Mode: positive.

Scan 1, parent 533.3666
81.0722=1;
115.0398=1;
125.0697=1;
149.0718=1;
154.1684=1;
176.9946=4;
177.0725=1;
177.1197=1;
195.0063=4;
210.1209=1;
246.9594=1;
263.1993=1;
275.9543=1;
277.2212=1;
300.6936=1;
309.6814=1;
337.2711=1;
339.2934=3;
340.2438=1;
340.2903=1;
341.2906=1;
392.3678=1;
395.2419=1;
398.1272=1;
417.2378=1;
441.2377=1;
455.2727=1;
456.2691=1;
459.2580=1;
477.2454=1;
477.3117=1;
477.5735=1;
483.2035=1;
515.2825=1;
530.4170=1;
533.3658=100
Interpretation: Composition C26H54NaO9+; not identified further. This ion alone may not settle the call. tR 5.9 min.

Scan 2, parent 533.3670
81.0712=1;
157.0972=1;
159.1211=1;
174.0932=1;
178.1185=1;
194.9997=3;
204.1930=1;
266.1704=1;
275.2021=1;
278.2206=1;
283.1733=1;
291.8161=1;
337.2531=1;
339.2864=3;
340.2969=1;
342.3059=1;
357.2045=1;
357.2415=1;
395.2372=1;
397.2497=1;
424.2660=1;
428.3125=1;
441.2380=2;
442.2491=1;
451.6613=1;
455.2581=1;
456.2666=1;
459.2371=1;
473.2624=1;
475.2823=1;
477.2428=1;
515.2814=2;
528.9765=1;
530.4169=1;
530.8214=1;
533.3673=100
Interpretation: Composition C26H54NaO9+; not identified further. This ion alone may not settle the call. tR 5.9 min.

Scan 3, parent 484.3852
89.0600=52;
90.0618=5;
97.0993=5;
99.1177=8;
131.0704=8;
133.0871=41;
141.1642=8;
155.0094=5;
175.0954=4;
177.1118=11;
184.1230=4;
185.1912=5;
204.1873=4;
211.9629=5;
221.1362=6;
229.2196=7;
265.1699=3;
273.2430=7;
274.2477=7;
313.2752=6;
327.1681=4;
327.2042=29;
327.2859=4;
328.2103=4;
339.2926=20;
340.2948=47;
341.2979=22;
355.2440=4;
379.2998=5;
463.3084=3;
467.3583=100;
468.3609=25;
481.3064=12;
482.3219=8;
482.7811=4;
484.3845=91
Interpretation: Tentatively CCCCCCCCCCOCCOCCOCCOCCOCCOCCOCCO or a related isomer (C24H50O8, [M+NH4]+). Likely class: Organooxygen compounds. tR 5.9 min.
Structure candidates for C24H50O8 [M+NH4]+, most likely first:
0.53 CCCCCCCCCCOCCOCCOCCOCCOCCOCCOCCO
0.06 CC(C)CCCCCCCOCCOCCOCCOCCOCCOCCOCCO
0.41 not listed

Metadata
Sample origin: Homo sapiens
Instrument: maXis
Study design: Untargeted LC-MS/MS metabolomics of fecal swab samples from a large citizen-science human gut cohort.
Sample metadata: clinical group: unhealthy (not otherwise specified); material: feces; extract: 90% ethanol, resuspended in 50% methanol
Study: AmericanGut3K dataset
Tags: Fecal
Repository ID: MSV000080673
